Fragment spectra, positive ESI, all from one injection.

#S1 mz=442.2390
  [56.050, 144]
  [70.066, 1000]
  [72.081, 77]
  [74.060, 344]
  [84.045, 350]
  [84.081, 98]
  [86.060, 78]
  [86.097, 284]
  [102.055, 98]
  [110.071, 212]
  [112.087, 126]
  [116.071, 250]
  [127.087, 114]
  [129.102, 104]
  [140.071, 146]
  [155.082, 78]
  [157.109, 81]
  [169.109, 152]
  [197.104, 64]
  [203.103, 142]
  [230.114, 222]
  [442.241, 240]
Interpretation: Small ions: 169.109 C7H13N4O+, 157.109 C6H13N4O+, 155.082 C7H11N2O2+, 140.071 C7H10NO2+, 129.102 C6H13N2O+, 127.087 C6H11N2O+, 116.071 C5H10NO2+, 112.087 C5H10N3+, 110.071 C5H8N3+, 102.055 C4H8NO2+, 86.097 C5H12N+, 86.060 C4H8NO+, 84.081 C5H10N+, 84.045 C4H6NO+, 74.060 C3H8NO+, 72.081 C4H10N+, 70.066 C4H8N+, 56.050 C3H6N+. Retention 1.1 min.

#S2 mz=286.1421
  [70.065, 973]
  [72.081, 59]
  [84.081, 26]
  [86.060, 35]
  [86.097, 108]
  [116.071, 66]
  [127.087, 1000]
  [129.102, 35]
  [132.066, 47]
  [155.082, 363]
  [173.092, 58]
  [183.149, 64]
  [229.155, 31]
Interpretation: Small ions: 127.087 C6H11N2O+, 116.071 C5H10NO2+, 86.097 C5H12N+, 72.081 C4H10N+, 70.065 C4H8N+. Retention 1.1 min.

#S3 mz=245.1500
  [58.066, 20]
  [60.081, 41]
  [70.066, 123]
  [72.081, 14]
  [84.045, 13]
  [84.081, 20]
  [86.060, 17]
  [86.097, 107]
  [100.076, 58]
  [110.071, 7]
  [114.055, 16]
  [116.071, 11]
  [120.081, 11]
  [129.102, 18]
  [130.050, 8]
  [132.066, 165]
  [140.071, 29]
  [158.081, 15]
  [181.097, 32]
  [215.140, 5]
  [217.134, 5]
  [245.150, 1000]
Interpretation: Ion C11H21N2O4+, likely [M+H]+ of C11H20N2O4; structure open. (p = 0.77). Retention 1.2 min.
Candidates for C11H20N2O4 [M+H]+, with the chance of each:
- isoleucyl-hydroxyproline, CCC(C)C(N)C(=O)N1CC(O)CC1C(=O)O (0.10)
- CC(C)CC(N)C(=O)N1CC(O)CC1C(=O)O (0.09)
- something else (0.81)
Assigned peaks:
- 245.150 = C11H21N2O4+ (precursor)
- 181.097 = C9H13N2O2+ (loss of C2H8O2)
- 158.081 = C7H12NO3+ (loss of C4H9NO)
- 140.071 = C7H10NO2+
- 132.066 = C5H10NO3+
- 130.050 = C5H8NO3+
- 129.102 = C6H13N2O+
- 120.081 = C8H10N+
- 116.071 = C5H10NO2+
- 114.055 = C5H8NO2+
- 100.076 = C5H10NO+
- 86.097 = C5H12N+
- 86.060 = C4H8NO+
- 84.081 = C5H10N+
- 84.045 = C4H6NO+
- 72.081 = C4H10N+
- 70.066 = C4H8N+
- 60.081 = C3H10N+
- 58.066 = C3H8N+

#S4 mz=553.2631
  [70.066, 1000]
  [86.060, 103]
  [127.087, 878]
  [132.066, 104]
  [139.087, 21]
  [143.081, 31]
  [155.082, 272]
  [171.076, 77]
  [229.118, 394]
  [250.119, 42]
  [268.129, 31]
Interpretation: Tentatively NCC(=O)N1CCCC1C(=O)N1CC(O)CC1C(=O)NCC(=O)N1CCCC1C(=O)N1CC(O)CC1C(=O)O or a related isomer (C24H36N6O9, [M+H]+). Class: Carboxylic acids and derivatives. (p = 0.52). Retention 1.4 min.
Candidates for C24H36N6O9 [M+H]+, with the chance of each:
- NCC(=O)N1CCCC1C(=O)N1CC(O)CC1C(=O)NCC(=O)N1CCCC1C(=O)N1CC(O)CC1C(=O)O (0.37)
- something else (0.63)
Assigned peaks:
- 250.119 = C12H16N3O3+
- 229.118 = C10H17N2O4+
- 171.076 = C7H11N2O3+
- 155.082 = C7H11N2O2+
- 132.066 = C5H10NO3+
- 127.087 = C6H11N2O+
- 86.060 = C4H8NO+
- 70.066 = C4H8N+

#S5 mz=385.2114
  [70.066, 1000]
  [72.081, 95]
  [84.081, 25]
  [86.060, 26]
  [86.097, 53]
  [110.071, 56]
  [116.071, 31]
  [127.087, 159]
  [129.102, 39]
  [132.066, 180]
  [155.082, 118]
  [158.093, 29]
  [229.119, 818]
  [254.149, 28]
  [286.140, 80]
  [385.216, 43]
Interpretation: Small ions: 155.082 C7H11N2O2+, 132.066 C5H10NO3+, 127.087 C6H11N2O+, 110.071 C5H8N3+, 86.097 C5H12N+, 72.081 C4H10N+, 70.066 C4H8N+. Tentative formulas, best first: C22H29N2O4+, score 0.12. Retention 1.4 min.

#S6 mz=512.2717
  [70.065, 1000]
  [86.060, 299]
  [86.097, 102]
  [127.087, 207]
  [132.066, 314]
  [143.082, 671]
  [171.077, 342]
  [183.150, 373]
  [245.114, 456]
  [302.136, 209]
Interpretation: Ion formula probably C23H38N5O8+. (p = 0.51). Retention 1.6 min.
Assigned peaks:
- 245.114 = C10H17N2O5+
- 183.150 = C10H19N2O+
- 171.077 = C7H11N2O3+
- 143.082 = C6H11N2O2+
- 132.066 = C5H10NO3+
- 127.087 = C6H11N2O+
- 86.097 = C5H12N+
- 86.060 = C4H8NO+
- 70.065 = C4H8N+

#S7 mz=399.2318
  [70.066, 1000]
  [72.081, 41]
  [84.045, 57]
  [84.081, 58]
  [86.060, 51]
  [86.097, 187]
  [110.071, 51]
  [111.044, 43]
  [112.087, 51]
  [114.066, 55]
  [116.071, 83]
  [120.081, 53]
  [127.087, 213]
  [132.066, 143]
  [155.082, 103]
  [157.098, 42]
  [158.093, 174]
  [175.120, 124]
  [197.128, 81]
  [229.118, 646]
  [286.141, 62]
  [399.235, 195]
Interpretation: Small ions: 155.082 C7H11N2O2+, 132.066 C5H10NO3+, 127.087 C6H11N2O+, 120.081 C8H10N+, 116.071 C5H10NO2+, 114.066 C4H8N3O+, 112.087 C5H10N3+, 110.071 C5H8N3+, 86.097 C5H12N+, 86.060 C4H8NO+, 84.081 C5H10N+, 84.045 C4H6NO+, 70.066 C4H8N+. Tentative formulas, best first: C20H35N2O4S+, score 0.40. Retention 1.7 min.

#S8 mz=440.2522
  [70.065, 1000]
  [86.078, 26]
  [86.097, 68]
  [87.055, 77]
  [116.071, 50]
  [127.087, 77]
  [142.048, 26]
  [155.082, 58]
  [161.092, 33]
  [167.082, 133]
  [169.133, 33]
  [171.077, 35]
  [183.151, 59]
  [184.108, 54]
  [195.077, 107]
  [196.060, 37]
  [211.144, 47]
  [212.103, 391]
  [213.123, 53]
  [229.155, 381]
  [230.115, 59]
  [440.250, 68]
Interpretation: Small ions: 167.082 C8H11N2O2+, 155.082 C7H11N2O2+, 127.087 C6H11N2O+, 116.071 C5H10NO2+, 87.055 C3H7N2O+, 86.097 C5H12N+, 70.065 C4H8N+. Retention 2.7 min.

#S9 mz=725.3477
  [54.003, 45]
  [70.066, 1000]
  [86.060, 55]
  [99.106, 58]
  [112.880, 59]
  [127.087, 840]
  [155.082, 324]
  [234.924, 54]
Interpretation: Small ions: 155.082 C7H11N2O2+, 127.087 C6H11N2O+, 86.060 C4H8NO+, 70.066 C4H8N+. Retention 3.6 min.

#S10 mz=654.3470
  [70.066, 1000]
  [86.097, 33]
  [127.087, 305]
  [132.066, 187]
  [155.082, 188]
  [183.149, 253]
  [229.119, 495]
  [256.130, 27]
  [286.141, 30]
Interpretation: Ion formula probably C29H48N7O10+. Class: Polypeptides. (p = 0.81). Retention 3.8 min.
Assigned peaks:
- 229.119 = C10H17N2O4+
- 183.149 = C10H19N2O+
- 155.082 = C7H11N2O2+
- 132.066 = C5H10NO3+
- 127.087 = C6H11N2O+
- 70.066 = C4H8N+

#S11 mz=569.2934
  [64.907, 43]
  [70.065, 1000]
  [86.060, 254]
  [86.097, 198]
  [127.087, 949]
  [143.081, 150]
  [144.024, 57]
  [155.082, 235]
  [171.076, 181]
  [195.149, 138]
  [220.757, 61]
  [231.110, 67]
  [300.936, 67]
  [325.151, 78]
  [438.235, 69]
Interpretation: Small ions: 171.076 C7H11N2O3+, 155.082 C7H11N2O2+, 143.081 C6H11N2O2+, 127.087 C6H11N2O+, 86.097 C5H12N+, 86.060 C4H8NO+, 70.065 C4H8N+. Tentative formulas, best first: C24H45N2O13+, score 0.14. Retention 3.9 min.

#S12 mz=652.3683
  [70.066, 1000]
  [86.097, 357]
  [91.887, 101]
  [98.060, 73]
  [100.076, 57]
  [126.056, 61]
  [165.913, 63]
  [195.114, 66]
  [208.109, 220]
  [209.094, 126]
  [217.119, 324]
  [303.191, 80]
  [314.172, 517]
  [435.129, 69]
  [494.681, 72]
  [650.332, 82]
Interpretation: Ion C30H50N7O9+, likely [M+H]+ of C30H49N7O9; structure open. A better scan would help confirm this. (p = 0.82). Retention 4.0 min.
Assigned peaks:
- 217.119 = C9H17N2O4+
- 208.109 = C10H14N3O2+
- 195.114 = C10H15N2O2+
- 126.056 = C6H8NO2+
- 100.076 = C5H10NO+
- 98.060 = C5H8NO+
- 86.097 = C5H12N+
- 70.066 = C4H8N+

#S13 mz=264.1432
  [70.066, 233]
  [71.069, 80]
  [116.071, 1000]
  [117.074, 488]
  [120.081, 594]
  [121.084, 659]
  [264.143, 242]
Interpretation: Small ions: 120.081 C8H10N+, 116.071 C5H10NO2+, 70.066 C4H8N+. Retention 4.0 min.

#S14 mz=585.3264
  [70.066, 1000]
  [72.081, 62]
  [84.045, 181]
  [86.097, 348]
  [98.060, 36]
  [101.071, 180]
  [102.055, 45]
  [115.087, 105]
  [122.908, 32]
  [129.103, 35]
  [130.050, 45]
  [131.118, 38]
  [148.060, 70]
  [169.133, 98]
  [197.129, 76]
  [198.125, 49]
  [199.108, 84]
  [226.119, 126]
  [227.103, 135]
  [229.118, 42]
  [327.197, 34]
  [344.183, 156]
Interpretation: Tentatively CC(C)CC(NC(=O)C(CCC(N)=O)NC(=O)C1CCCN1C(=O)C(N)C(C)C)C(=O)NC(CCC(=O)O)C(=O)O or a related isomer (C26H44N6O9, [M+H]+). Class: Polypeptides. (p = 0.52). Retention 4.3 min.
Assigned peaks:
- 344.183 = C15H26N3O6+
- 229.118 = C10H17N2O4+
- 227.103 = C10H15N2O4+
- 226.119 = C10H16N3O3+
- 199.108 = C9H15N2O3+
- 197.129 = C10H17N2O2+
- 169.133 = C9H17N2O+
- 148.060 = C5H10NO4+
- 130.050 = C5H8NO3+
- 115.087 = C5H11N2O+
- 102.055 = C4H8NO2+
- 101.071 = C4H9N2O+
- 86.097 = C5H12N+
- 84.045 = C4H6NO+
- 72.081 = C4H10N+
- 70.066 = C4H8N+

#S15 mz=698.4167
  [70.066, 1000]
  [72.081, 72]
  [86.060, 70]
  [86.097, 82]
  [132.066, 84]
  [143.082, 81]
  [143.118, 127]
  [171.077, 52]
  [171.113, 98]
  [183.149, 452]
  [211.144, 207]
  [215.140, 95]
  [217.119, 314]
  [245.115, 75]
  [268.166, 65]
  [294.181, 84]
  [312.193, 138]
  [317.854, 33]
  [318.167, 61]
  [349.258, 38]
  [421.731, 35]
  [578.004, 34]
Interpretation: Small ions: 171.113 C8H15N2O2+, 171.077 C7H11N2O3+, 143.118 C7H15N2O+, 143.082 C6H11N2O2+, 132.066 C5H10NO3+, 86.097 C5H12N+, 86.060 C4H8NO+, 72.081 C4H10N+, 70.066 C4H8N+. Tentative formulas, best first: C42H56N3O6+, score 0.09. Retention 4.4 min.

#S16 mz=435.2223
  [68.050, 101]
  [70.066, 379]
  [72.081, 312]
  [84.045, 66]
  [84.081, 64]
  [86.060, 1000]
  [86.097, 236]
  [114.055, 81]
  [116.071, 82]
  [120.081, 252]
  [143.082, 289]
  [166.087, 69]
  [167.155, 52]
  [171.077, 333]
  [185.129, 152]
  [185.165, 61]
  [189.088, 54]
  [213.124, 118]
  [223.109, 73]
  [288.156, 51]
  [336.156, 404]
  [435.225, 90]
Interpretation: Ion formula probably C21H31N4O6+. Another ion of the same compound would help confirm this. (p = 0.56). Retention 4.5 min.
Assigned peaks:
- 435.225 = C21H31N4O6+ (precursor)
- 336.156 = C16H22N3O5+ (loss of C5H9NO)
- 288.156 = C12H22N3O5+
- 223.109 = C11H15N2O3+
- 213.124 = C10H17N2O3+
- 189.088 = C7H13N2O4+
- 185.165 = C10H21N2O+
- 185.129 = C9H17N2O2+
- 171.077 = C7H11N2O3+
- 167.155 = C10H19N2+
- 166.087 = C9H12NO2+
- 143.082 = C6H11N2O2+
- 120.081 = C8H10N+
- 116.071 = C5H10NO2+
- 114.055 = C5H8NO2+
- 86.097 = C5H12N+
- 86.060 = C4H8NO+
- 84.081 = C5H10N+
- 84.045 = C4H6NO+
- 72.081 = C4H10N+
- 70.066 = C4H8N+
- 68.050 = C4H6N+

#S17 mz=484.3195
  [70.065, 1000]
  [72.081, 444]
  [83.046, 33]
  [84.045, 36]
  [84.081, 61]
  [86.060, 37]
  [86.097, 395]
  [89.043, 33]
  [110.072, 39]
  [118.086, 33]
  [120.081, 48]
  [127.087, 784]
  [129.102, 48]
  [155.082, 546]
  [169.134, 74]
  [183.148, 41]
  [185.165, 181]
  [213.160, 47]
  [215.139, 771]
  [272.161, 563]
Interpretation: Small ions: 169.134 C9H17N2O+, 155.082 C7H11N2O2+, 127.087 C6H11N2O+, 86.097 C5H12N+, 84.081 C5H10N+, 72.081 C4H10N+, 70.065 C4H8N+. Retention 4.5 min.

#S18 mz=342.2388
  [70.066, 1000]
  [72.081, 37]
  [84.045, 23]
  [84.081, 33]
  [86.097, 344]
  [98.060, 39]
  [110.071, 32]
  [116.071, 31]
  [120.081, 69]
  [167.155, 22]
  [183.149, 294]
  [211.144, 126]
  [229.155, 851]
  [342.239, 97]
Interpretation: Ion C17H32N3O4+, likely [M+H]+ of C17H31N3O4; structure open. Class: Carboxylic acids and derivatives. (p = 0.99). Retention 4.5 min.
Candidates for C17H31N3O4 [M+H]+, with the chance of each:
- diprotin A, CCC(C)C(N)C(=O)N1CCCC1C(=O)NC(C(=O)O)C(C)CC (0.13)
- Ile-Leu-Pro, CCC(C)C(N)C(=O)NC(CC(C)C)C(=O)N1CCCC1C(=O)O (0.05)
- Ile-Ile-Pro, CCC(C)C(N)C(=O)NC(C(=O)N1CCCC1C(=O)O)C(C)CC (0.04)
- something else (0.78)
Assigned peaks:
- 342.239 = C17H32N3O4+ (precursor)
- 229.155 = C11H21N2O3+
- 211.144 = C11H19N2O2+
- 183.149 = C10H19N2O+
- 120.081 = C8H10N+
- 86.097 = C5H12N+
- 70.066 = C4H8N+

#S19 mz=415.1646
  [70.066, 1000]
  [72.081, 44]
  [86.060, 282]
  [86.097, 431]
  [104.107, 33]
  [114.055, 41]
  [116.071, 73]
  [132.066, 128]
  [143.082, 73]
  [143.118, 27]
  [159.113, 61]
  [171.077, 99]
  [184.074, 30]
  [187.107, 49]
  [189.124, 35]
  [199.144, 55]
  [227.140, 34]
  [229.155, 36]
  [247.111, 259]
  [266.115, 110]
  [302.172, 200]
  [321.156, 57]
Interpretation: Ion C17H27N4O6S+, likely [M+H]+ of C17H26N4O6S; structure open. Class: Polypeptides. (p = 0.88). Retention 4.6 min.
Candidates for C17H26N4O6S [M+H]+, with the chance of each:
- CSCCC(NC(=O)C1CCCN1C(=O)CNC(=O)C1CCC(=O)N1)C(=O)O (in silico) (0.21)
- something else (0.79)
Assigned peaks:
- 321.156 = C15H21N4O4+ (loss of C2H6O2S)
- 302.172 = C13H24N3O5+
- 266.115 = C12H16N3O4+
- 247.111 = C10H19N2O3S+
- 199.144 = C10H19N2O2+
- 187.107 = C8H15N2O3+
- 171.077 = C7H11N2O3+
- 159.113 = C7H15N2O2+
- 143.082 = C6H11N2O2+
- 132.066 = C5H10NO3+
- 116.071 = C5H10NO2+
- 114.055 = C5H8NO2+
- 86.097 = C5H12N+
- 86.060 = C4H8NO+
- 72.081 = C4H10N+
- 70.066 = C4H8N+

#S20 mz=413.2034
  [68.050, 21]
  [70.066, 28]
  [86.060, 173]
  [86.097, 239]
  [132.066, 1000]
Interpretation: Ion C18H29N4O7+, likely [M+H]+ of C18H28N4O7; structure open. (p = 0.76). Retention 4.6 min.
Assigned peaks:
- 132.066 = C5H10NO3+
- 86.097 = C5H12N+
- 86.060 = C4H8NO+

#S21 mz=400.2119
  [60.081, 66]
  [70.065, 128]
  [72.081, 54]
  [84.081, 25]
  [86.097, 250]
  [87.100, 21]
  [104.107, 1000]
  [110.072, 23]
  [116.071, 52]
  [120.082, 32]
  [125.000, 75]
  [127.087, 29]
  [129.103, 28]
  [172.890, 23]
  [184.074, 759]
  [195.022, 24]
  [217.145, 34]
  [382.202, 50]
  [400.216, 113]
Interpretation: A weak lead: LPC 8:0;O, C16H34NO8P, [M+H]+. (p = 0.61). Retention 4.7 min.
Assigned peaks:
- 184.074 = C5H15NO4P+
- 125.000 = C2H6O4P+
- 116.071 = C5H10NO2+
- 104.107 = C5H14NO+
- 86.097 = C5H12N+
- 72.081 = C4H10N+
- 70.065 = C4H8N+
- 60.081 = C3H10N+

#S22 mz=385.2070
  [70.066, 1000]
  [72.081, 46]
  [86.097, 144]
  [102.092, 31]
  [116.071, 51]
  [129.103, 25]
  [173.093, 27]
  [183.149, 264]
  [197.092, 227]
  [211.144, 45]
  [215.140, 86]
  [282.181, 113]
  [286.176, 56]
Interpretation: Small ions: 116.071 C5H10NO2+, 86.097 C5H12N+, 70.066 C4H8N+. Retention 4.7 min.

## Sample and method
Source given for the study: 818|Bacteroides thetaiotaomicron
Acquired on: Q Exactive
Study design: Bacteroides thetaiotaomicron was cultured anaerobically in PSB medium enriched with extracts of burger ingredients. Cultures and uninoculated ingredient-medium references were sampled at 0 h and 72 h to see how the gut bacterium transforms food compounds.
Treatment: Beef extract
Method: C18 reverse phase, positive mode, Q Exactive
Time: 72 h
Extract: C18 SPE, methanol-water (1:1)
Medium: PSB
Project: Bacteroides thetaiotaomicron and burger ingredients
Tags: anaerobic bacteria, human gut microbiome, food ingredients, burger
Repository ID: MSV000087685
